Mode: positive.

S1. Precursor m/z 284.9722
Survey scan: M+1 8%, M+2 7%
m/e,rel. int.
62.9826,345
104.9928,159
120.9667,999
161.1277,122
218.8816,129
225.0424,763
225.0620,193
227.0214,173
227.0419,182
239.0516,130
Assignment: Probably not a sample metabolite as such: salt cluster ion, C4H9O8PNa3+. Eluted at 0.5 min.

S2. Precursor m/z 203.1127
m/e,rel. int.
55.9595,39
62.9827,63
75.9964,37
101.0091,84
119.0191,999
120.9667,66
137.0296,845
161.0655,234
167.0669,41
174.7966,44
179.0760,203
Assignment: Probably not a sample metabolite as such: magnesium adduct ion, MgC8H19O4+. The spectrum may be mixed. Eluted at 0.5 min.

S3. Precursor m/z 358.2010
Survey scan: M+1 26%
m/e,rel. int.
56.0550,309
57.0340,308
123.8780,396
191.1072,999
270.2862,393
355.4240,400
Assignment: Fragment formulas: 191.1072 C12H15O2+, 57.0340 C3H5O+. Ion formula probably C21H28NO4+. Some main peaks are unassigned, so the spectrum may be mixed. Eluted at 0.5 min.

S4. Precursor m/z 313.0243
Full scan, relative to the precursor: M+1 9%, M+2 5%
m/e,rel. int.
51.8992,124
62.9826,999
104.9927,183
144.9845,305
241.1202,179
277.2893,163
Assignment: Reads as inorganic or metal-containing ion. Eluted at 0.5 min.

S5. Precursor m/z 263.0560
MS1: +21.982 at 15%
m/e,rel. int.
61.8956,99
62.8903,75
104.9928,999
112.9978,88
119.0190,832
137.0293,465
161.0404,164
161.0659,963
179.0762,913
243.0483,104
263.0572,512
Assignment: Reads as inorganic or metal-containing ion. This scan alone may not settle the call. Eluted at 0.6 min.

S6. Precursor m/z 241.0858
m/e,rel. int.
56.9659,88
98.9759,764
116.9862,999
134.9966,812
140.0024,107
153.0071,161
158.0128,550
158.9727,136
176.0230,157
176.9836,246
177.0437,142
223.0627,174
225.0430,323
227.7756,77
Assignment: Probably not a sample metabolite as such: calcium adduct ion, CaC9H17N2O3+. The spectrum may be mixed. Eluted at 0.6 min.

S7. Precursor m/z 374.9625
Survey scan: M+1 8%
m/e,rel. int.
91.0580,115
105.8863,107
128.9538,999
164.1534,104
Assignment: Reads as inorganic or metal-containing ion. Eluted at 0.6 min.

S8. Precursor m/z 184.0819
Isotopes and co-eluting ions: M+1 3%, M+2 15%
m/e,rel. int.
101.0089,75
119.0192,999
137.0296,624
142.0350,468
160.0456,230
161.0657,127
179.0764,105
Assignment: Probably not a sample metabolite as such: magnesium adduct ion, MgC7H14NO3+. Eluted at 0.6 min.

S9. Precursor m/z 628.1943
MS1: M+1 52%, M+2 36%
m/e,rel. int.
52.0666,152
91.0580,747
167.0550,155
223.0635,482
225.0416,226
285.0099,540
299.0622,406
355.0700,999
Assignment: Reads as siloxane background ion. Eluted at 0.6 min.

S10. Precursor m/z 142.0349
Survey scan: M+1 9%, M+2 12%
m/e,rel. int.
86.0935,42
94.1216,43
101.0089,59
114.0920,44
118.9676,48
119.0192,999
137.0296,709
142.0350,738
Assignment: Probably not a sample metabolite as such: magnesium adduct ion, MgC4H8NO3+. Eluted at 0.6 min.

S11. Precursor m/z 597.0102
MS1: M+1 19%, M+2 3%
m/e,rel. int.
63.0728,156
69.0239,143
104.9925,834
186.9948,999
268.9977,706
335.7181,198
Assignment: Probably not a sample metabolite as such: salt cluster ion, C14H21O14Na8+. Eluted at 0.6 min.

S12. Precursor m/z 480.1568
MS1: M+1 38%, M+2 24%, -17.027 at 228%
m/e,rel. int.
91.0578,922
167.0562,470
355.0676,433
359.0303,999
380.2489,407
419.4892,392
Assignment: Reads as siloxane background ion. Eluted at 0.6 min.

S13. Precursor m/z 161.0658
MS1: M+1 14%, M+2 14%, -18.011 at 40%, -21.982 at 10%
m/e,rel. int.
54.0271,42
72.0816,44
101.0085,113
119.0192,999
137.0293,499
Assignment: Probably not a sample metabolite as such: magnesium adduct ion, MgC5H13O4+. Eluted at 0.6 min.

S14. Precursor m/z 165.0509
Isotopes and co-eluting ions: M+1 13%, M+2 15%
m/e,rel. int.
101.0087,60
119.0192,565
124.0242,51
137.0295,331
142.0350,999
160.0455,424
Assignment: Probably not a sample metabolite as such: magnesium adduct ion, MgC6H9N2O2+. Eluted at 0.6 min.

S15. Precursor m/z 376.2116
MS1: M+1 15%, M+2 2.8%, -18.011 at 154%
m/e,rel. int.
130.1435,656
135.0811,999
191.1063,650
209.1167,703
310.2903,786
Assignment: [M+NH4]+ of C21H26O5; best candidate, uncertain: Bisphenol A (2,3-dihydroxypropyl) glycidyl ether, CC(C)(c1ccc(OCC(O)CO)cc1)c1ccc(OCC2CO2)cc1. Eluted at 0.6 min.

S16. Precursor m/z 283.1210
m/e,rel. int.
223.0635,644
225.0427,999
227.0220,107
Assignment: Reads as siloxane background ion. Eluted at 0.6 min.

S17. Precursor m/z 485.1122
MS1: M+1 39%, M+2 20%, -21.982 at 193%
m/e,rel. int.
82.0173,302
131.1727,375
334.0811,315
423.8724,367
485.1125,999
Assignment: Ion formula probably C23H21F3N2NaO3S+. Another ion of the same compound would help confirm this. Eluted at 0.6 min.

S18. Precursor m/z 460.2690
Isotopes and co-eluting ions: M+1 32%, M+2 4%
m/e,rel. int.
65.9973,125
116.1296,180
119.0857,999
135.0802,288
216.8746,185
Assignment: Ion formula probably C26H38NO6+. This scan alone may not settle the call. Eluted at 0.7 min.

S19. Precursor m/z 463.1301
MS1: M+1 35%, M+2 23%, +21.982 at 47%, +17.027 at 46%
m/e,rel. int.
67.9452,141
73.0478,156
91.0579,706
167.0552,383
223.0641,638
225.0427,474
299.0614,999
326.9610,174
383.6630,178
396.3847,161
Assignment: Ion formula probably C23H22F3N2O3S+. Eluted at 0.7 min.

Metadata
Sample origin: Homo sapiens
MS platform: Thermo Scientific Q Exactive Orbitrap
Time: 1 month after transplantation
Material: cerebrospinal fluid
Treatment: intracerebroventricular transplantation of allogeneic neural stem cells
Method: lipidomics positive mode
Clinical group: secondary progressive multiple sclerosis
Sample: time group: FU1
Data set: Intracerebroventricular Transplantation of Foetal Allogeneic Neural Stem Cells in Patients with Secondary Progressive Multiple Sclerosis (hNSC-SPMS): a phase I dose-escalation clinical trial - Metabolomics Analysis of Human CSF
